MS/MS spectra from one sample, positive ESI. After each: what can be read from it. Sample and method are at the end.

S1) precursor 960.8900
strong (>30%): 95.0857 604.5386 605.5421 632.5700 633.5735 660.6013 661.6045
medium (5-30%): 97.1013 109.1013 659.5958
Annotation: Ion formula probably C61H116NO6+. What was isolated is the M+2 isotope of that ion. Elutes at 72.3 min.

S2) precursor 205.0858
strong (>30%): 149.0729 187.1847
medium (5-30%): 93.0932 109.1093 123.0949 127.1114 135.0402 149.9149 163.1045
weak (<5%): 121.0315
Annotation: Ion formula probably C12H13O3+. A better scan would help confirm this. Much of the strong signal is not assigned to this ion. Elutes at 72.5 min.

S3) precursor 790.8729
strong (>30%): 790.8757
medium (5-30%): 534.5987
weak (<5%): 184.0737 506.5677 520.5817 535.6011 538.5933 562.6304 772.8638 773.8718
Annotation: C54H112NO+; most likely C54H111NO as [M+H]+. No structure assigned. Elutes at 72.5 min.
Fragment ions: 790.8757 C54H112NO+ precursor | 772.8638 C54H110N+ loss of H2O | 562.6304 C39H80N+ | 538.5933 C36H76NO+ | 534.5987 C37H76N+ | 520.5817 C36H74N+ | 506.5677 C35H72N+
Chance of each structure for C54H111NO [M+H]+: N,N-dioctadecyloctadecan-1-amine oxide, CCCCCCCCCCCCCCCCCC[N+]([O-])(CCCCCCCCCCCCCCCCCC)CCCCCCCCCCCCCCCCCC (0.43) | something else (0.57)

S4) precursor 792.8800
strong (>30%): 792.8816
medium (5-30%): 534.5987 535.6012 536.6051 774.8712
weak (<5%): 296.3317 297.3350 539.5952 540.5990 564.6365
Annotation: Ion formula probably C54H112NO+. What was isolated is the M+2 isotope of that ion. Elutes at 72.6 min.

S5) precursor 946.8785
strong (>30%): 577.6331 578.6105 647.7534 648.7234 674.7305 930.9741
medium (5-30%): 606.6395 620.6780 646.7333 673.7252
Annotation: Ion formula probably C60H116NO6+. Elutes at 72.6 min.

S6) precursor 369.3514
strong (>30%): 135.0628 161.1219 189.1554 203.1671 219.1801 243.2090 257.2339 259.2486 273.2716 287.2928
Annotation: The ion is C27H45+. A better scan would help confirm this. Much of the strong signal is not assigned to this ion. Elutes at 72.8 min.

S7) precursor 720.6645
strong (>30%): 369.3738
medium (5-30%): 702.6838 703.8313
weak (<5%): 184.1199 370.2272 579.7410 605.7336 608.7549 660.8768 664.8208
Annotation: Ranked ion formulas (unconfirmed): C49H86NO2+, score 0.20. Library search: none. Elutes at 73.0 min.

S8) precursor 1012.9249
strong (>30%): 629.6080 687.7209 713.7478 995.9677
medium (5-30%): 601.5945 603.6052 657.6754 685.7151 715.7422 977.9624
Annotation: Ion formula probably C65H122NO6+. Elutes at 73.0 min.

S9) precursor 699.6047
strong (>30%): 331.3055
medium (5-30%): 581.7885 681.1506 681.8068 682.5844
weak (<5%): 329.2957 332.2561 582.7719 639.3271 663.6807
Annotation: The ion is C47H80NaO2+. A better scan would help confirm this. Much of the strong signal is not assigned to this ion. Elutes at 73.1 min.

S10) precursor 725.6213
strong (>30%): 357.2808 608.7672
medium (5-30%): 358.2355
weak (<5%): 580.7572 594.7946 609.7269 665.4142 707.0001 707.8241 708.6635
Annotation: The ion is C49H82NaO2+. A better scan would help confirm this. Much of the strong signal is not assigned to this ion. Elutes at 73.2 min.

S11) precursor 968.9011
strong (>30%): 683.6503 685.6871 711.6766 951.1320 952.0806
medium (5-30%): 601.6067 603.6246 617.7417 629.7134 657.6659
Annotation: Ion formula probably C63H118NO5+. Elutes at 73.3 min.

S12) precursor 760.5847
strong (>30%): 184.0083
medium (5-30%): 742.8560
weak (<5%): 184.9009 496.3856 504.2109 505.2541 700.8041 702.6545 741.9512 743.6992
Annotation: The ion is C42H83NO8P+. A better scan would help confirm this. Elutes at 73.4 min.

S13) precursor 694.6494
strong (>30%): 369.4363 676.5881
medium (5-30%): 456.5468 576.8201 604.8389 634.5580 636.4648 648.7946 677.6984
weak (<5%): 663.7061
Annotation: Likely inorganic or metal-containing ion. Elutes at 73.4 min.

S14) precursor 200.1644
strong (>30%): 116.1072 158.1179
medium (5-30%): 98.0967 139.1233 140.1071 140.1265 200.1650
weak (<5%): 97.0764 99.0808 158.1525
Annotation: C11H22NO2+; most likely C11H21NO2 as [M+H]+. No structure assigned. Elutes at 73.4 min.
Fragment ions: 200.1650 C11H22NO2+ precursor | 158.1179 C8H16NO2+ loss of C3H6 | 140.1071 C8H14NO+ loss of C3H8O | 116.1072 C6H14NO+ loss of C5H8O | 98.0967 C6H12N+

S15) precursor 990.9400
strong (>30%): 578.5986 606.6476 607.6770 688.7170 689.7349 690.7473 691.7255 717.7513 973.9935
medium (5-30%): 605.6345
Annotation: Ion formula probably C63H124NO6+. Elutes at 73.5 min.

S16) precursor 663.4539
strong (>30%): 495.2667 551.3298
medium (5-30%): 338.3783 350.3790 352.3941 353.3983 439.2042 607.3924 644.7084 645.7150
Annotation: [M+H]+ of C42H63O4P, probably Tris(2,4-di-tert-butylphenyl)phosphate, CC(C)(C)c1ccc(OP(=O)(Oc2ccc(C(C)(C)C)cc2C(C)(C)C)Oc2ccc(C(C)(C)C)cc2C(C)(C)C)c(C(C)(C)C)c1. Class: Organic phosphoric acids and derivatives. Elutes at 73.5 min.
Fragment ions: 607.3924 C38H56O4P+ loss of C4H8 | 551.3298 C34H48O4P+ | 495.2667 C30H40O4P+ | 439.2042 C26H32O4P+
Chance of each structure for C42H63O4P [M+H]+: Tris(2,4-di-tert-butylphenyl)phosphate, CC(C)(C)c1ccc(OP(=O)(Oc2ccc(C(C)(C)C)cc2C(C)(C)C)Oc2ccc(C(C)(C)C)cc2C(C)(C)C)c(C(C)(C)C)c1 (0.76) | tris(3,5-ditert-butylphenyl) phosphate, CC(C)(C)c1cc(OP(=O)(Oc2cc(C(C)(C)C)cc(C(C)(C)C)c2)Oc2cc(C(C)(C)C)cc(C(C)(C)C)c2)cc(C(C)(C)C)c1 (0.04) | something else (0.20)

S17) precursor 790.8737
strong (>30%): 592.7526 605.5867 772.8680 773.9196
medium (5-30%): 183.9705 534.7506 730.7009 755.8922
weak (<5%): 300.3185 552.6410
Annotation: Ion formula probably C54H112NO+. A better scan would help confirm this. Elutes at 73.6 min.

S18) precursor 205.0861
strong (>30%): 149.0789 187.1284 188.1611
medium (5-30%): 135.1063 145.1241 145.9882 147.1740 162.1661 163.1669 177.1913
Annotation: The ion is C12H13O3+. A better scan would help confirm this. Much of the strong signal is not assigned to this ion. Elutes at 73.6 min.

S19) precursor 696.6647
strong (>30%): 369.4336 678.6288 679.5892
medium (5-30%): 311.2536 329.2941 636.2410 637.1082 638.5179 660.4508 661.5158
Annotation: Ion formula probably C47H86NO2+. Elutes at 74.0 min.

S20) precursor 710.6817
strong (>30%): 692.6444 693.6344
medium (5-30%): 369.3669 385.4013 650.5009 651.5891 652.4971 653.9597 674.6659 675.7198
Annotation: Ion formula probably C48H88NO2+. Elutes at 74.1 min.

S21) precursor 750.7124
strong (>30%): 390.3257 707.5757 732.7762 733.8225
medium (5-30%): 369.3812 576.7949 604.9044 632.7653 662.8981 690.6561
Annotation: Ion formula probably C51H92NO2+. Elutes at 74.3 min.

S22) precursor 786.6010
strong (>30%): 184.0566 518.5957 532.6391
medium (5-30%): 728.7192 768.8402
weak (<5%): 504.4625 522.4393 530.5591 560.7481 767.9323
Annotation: Ion formula probably C44H85NO8P+. Elutes at 74.6 min.

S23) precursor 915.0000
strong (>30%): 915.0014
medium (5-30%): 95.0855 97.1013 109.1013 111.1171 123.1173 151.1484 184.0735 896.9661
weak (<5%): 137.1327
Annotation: Fragments with one fitting formula: 151.1484 C11H19+, 137.1327 C10H17+, 123.1173 C9H15+, 111.1171 C8H15+, 109.1013 C8H13+, 97.1013 C7H13+, 95.0855 C7H11+. No formula scored well. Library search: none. Elutes at 74.7 min.

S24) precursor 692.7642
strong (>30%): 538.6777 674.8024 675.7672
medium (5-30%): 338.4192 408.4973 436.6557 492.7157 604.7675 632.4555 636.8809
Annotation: Likely inorganic or metal-containing ion. Elutes at 75.0 min.

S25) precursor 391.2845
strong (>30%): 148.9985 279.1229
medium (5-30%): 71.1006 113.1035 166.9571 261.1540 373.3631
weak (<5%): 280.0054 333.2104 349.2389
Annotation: The ion is C24H39O4+. A better scan would help confirm this. Much of the strong signal is not assigned to this ion. Elutes at 75.0 min.

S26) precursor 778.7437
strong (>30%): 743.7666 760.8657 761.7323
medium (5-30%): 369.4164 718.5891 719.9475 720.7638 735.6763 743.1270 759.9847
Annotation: Ion formula probably C53H96NO2+. Much of the strong signal is not assigned to this ion. Elutes at 75.2 min.

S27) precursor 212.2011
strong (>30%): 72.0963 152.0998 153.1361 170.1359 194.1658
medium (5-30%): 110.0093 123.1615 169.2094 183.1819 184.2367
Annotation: Ion formula probably C13H26NO+. Much of the strong signal is not assigned to this ion. Elutes at 75.2 min.

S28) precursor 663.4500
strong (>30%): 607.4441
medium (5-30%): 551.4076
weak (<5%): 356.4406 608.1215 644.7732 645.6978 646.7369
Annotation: The ion is C42H64O4P+. A better scan would help confirm this. Much of the strong signal is not assigned to this ion. Elutes at 75.8 min.

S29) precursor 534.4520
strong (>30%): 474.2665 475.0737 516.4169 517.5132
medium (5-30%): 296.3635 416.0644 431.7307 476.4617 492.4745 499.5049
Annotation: Ion formula probably C33H60NO4+. Elutes at 75.8 min.

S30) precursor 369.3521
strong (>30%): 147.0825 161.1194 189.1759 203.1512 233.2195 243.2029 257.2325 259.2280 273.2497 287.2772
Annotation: The ion is C27H45+. A better scan would help confirm this. Much of the strong signal is not assigned to this ion. Elutes at 76.1 min.

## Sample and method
Organism or sample type: Homo sapiens
Acquired on: LTQ Orbitrap Velos
This injection: method: lipidomics, positive mode, LC-MS/MS, LTQ Orbitrap Velos; treatment: mock infection; material: primary human airway epithelial cells; time: 0 h; extract: MPLEx chloroform/methanol, lipid phase
Project: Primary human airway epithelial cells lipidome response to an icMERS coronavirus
